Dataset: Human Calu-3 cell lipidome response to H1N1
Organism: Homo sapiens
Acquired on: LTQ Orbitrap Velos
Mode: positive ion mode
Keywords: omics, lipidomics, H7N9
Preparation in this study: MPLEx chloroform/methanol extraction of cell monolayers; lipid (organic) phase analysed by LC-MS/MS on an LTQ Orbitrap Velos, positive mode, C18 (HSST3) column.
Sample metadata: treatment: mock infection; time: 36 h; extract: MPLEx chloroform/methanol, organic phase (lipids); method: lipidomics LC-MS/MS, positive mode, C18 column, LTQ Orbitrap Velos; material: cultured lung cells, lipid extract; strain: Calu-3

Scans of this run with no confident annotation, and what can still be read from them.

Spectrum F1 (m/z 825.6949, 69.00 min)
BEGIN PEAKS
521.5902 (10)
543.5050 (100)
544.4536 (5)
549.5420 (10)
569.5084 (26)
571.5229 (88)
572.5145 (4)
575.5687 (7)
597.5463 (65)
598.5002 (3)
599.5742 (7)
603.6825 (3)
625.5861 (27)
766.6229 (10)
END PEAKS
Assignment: The ion is C51H94NaO6+. A better scan would help confirm this.

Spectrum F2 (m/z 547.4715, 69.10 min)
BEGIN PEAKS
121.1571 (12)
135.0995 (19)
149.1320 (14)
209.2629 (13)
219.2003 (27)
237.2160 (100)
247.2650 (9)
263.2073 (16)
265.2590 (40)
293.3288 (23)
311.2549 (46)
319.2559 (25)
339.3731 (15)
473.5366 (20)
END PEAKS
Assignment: Ion formula probably C35H63O4+.

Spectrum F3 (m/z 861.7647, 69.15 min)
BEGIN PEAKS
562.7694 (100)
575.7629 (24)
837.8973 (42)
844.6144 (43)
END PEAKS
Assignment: Ion formula probably C53H101N2O6+. Another ion of the same compound would help confirm this.

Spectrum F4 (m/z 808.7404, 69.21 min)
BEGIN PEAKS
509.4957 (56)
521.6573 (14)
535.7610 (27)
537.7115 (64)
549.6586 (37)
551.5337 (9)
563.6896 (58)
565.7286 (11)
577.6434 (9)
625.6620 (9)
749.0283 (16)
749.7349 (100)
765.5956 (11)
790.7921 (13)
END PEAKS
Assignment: Ion formula probably C50H98NO6+.

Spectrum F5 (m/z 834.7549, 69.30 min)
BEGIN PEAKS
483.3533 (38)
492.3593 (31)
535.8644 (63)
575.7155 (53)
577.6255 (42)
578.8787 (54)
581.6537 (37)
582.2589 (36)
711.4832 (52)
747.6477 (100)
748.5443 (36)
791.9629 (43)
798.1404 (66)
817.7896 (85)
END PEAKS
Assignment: Ion formula probably C52H100NO6+.

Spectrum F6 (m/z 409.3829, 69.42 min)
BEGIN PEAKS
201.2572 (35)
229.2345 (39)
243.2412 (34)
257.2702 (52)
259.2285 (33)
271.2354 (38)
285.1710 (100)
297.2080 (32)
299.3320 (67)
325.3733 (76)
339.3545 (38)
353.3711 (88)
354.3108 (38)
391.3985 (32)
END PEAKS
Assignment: The ion is C30H49+. A better scan would help confirm this. Some main peaks are unassigned, so the spectrum may be mixed.

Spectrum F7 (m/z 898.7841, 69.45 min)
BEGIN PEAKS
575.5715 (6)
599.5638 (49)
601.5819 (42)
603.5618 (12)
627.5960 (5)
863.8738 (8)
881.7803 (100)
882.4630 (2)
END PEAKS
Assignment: Ion formula probably C57H104NO6+. Confidence 0.64.
Assigned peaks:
599.5638: C40H73NO2+•
601.5819: C40H75NO2+•
881.7803: C57H103NO5+•

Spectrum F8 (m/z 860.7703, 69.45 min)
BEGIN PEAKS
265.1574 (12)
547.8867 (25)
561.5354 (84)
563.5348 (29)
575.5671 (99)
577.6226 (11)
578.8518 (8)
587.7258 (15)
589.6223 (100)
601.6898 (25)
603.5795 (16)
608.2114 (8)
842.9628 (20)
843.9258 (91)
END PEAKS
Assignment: Ion formula probably C54H102NO6+.

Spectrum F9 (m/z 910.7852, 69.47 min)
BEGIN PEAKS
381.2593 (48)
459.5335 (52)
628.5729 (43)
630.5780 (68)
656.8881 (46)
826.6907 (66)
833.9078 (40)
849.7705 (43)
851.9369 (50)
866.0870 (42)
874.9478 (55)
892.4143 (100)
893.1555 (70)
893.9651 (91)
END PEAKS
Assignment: Ion formula probably C58H104NO6+.

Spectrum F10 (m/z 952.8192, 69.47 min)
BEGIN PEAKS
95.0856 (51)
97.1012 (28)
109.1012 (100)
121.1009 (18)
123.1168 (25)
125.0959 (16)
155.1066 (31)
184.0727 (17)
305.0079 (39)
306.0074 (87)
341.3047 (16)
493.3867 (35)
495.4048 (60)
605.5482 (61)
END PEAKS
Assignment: Small ions: 155.1066 C9H15O2+, 123.1168 C9H15+, 121.1009 C9H13+, 109.1012 C8H13+, 97.1012 C7H13+, 95.0856 C7H11+. No formula scored well. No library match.

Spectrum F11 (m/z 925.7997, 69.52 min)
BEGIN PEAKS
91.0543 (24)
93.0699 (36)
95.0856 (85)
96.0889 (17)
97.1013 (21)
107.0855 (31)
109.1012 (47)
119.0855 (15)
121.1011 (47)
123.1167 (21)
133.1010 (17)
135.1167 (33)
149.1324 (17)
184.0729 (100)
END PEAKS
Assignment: Small ions: 149.1324 C11H17+, 135.1167 C10H15+, 133.1010 C10H13+, 123.1167 C9H15+, 121.1011 C9H13+, 119.0855 C9H11+, 109.1012 C8H13+, 107.0855 C8H11+, 97.1013 C7H13+, 95.0856 C7H11+, 93.0699 C7H9+, 91.0543 C7H7+. Commonly read as 91.0543 (benzyl or tropylium), though other structures fit. No formula scored well. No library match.

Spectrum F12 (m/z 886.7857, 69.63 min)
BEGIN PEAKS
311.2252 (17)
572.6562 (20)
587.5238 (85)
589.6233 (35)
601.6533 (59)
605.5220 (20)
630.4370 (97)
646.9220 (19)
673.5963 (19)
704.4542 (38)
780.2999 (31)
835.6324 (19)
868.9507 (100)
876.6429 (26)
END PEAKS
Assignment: Ion formula probably C56H104NO6+.

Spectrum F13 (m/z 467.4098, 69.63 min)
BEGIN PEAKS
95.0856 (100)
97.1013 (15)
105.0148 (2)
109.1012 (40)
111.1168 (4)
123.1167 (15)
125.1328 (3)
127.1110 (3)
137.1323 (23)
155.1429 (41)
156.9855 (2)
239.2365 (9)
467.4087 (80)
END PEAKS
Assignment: Ion formula probably C29H55O4+.
Assigned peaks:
95.0856: C7H11+
97.1013: C7H13+
109.1012: C8H13+
111.1168: C8H15+
123.1167: C9H15+
137.1323: C10H17+
155.1429: C10H19O+
239.2365: C16H31O+
467.4087: C29H55O4+ precursor

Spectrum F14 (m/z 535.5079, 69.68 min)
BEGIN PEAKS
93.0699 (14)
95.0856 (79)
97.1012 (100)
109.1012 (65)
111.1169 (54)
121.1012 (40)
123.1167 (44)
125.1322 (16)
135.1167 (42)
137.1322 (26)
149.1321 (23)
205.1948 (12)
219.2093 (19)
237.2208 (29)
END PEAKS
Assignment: Ion formula probably C35H67O3+. Confidence 0.58.
Assigned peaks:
93.0699: C7H9+
95.0856: C7H11+
97.1012: C7H13+
109.1012: C8H13+
111.1169: C8H15+
121.1012: C9H13+
123.1167: C9H15+
125.1322: C9H17+
135.1167: C10H15+
137.1322: C10H17+
149.1321: C11H17+
205.1948: C15H25+
237.2208: C16H29O+

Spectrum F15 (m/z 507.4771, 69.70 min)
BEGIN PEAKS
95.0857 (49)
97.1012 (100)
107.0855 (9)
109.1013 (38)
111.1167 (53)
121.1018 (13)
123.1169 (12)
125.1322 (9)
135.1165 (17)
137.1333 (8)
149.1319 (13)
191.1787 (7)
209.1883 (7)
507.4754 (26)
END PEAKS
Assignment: Candidate ion formulas, none certain: C33H63O3+ (78% of fragment height). Top candidate: [M+H]+ of C33H62O3. Assuming C33H63O3+: fragment formulas: 191.1787 C14H23+, 149.1319 C11H17+, 137.1333 C10H17+, 135.1165 C10H15+, 125.1322 C9H17+, 123.1169 C9H15+, 121.1018 C9H13+, 111.1167 C8H15+, 109.1013 C8H13+, 107.0855 C8H11+, 97.1012 C7H13+, 95.0857 C7H11+. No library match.

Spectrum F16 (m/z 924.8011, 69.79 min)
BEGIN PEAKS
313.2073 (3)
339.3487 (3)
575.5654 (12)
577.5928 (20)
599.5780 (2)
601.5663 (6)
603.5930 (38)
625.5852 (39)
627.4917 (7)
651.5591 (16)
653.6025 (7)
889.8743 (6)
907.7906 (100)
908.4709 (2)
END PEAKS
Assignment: Ion formula probably C59H106NO6+.

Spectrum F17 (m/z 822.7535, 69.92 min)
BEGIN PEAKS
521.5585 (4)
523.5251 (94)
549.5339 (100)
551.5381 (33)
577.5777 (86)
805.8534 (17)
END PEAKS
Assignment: Ion formula probably C51H100NO6+. A better scan would help confirm this.

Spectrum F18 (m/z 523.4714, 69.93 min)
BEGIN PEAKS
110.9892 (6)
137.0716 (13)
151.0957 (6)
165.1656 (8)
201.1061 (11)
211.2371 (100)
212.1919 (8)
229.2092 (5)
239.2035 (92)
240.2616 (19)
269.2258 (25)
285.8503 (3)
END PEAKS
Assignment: The ion is C33H63O4+. A better scan would help confirm this.

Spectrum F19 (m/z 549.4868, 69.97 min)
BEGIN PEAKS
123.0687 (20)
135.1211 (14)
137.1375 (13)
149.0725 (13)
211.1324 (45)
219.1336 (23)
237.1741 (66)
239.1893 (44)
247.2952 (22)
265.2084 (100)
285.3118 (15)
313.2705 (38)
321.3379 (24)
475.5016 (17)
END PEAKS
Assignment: The ion is C35H65O4+. A better scan would help confirm this.

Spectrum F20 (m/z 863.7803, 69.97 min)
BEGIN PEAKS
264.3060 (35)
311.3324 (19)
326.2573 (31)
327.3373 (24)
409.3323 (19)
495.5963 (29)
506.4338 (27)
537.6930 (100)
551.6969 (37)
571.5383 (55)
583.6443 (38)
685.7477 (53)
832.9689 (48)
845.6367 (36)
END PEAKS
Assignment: Ion formula probably C53H103N2O6+. Another ion of the same compound would help confirm this.

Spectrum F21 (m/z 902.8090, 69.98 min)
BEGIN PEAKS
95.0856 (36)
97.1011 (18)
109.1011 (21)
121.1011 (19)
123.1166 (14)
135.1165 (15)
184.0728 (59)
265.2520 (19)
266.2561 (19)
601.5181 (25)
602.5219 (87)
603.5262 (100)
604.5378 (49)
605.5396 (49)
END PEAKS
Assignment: Small ions: 135.1165 C10H15+, 123.1166 C9H15+, 121.1011 C9H13+, 109.1011 C8H13+, 97.1011 C7H13+, 95.0856 C7H11+. No formula scored well. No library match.

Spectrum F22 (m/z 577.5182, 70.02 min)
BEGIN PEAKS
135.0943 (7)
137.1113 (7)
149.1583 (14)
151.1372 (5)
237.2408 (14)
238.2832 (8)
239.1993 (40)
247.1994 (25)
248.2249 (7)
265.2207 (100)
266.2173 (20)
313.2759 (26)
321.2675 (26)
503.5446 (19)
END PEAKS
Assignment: Ion formula probably C37H69O4+.

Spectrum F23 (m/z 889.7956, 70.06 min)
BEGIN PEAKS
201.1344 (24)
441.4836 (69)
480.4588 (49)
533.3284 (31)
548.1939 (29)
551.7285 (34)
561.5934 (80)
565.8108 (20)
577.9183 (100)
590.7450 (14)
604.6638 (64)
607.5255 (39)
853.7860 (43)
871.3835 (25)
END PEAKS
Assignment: Ion formula probably C55H105N2O6+. Another ion of the same compound would help confirm this.

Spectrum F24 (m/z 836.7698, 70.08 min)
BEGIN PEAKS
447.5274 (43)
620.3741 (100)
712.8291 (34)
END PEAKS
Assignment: Ion formula probably C52H102NO6+.

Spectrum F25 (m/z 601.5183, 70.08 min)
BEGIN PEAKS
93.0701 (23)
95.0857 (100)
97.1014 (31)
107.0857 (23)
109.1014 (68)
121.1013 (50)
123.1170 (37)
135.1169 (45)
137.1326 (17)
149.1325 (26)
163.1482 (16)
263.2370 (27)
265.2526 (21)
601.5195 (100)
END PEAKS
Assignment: Ion C39H69O4+, likely [M+H-H2O]+ of C39H70O5; structure open. Confidence 0.85.
Assigned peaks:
93.0701: C7H9+
95.0857: C7H11+
97.1014: C7H13+
107.0857: C8H11+
109.1014: C8H13+
121.1013: C9H13+
123.1170: C9H15+
135.1169: C10H15+
137.1326: C10H17+
149.1325: C11H17+
163.1482: C12H19+
263.2370: C18H31O+
265.2526: C18H33O+
601.5195: C39H69O4+ precursor

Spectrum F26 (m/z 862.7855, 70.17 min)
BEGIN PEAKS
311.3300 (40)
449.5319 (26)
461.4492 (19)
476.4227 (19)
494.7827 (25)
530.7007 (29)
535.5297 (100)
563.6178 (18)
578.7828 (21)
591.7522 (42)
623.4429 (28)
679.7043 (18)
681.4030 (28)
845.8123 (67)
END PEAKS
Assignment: Ion formula probably C54H104NO6+.

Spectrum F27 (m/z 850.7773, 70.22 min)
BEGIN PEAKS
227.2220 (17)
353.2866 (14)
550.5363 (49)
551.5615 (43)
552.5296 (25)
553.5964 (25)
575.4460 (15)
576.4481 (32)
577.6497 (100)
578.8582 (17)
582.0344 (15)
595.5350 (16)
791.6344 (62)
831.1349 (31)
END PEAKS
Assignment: Ion formula probably C53H102NO6+. The selected precursor is its M+2 isotope peak.

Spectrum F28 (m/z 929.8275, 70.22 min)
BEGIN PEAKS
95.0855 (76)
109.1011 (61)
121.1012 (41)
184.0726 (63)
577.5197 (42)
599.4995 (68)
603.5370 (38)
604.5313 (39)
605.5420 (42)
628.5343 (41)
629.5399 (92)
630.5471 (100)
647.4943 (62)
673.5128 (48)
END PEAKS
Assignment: Small ions: 121.1012 C9H13+, 109.1011 C8H13+, 95.0855 C7H11+. No formula scored well. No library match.

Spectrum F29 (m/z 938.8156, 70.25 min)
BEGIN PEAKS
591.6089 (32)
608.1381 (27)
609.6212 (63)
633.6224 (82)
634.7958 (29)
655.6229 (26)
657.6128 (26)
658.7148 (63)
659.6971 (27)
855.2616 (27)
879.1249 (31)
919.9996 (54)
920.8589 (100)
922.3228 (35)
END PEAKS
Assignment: Ion formula probably C60H108NO6+.
